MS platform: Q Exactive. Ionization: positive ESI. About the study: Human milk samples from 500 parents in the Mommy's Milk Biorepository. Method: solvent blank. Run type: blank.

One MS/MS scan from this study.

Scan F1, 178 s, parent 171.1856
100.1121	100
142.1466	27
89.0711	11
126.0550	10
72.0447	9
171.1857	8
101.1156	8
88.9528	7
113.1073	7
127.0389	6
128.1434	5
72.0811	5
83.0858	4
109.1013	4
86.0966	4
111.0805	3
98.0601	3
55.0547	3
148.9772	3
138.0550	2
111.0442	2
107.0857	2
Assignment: Ion C10H23N2+, likely [M+H]+ of C10H22N2; structure open.
Peaks:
72.0811 C4H10N+ loss of C6H13N
83.0858 C6H11+ loss of C4H12N2
100.1121 C6H14N+ loss of C4H9N
113.1073 C6H13N2+ loss of C4H10
128.1434 C8H18N+ loss of C2H5N
171.1857 C10H23N2+ (precursor)
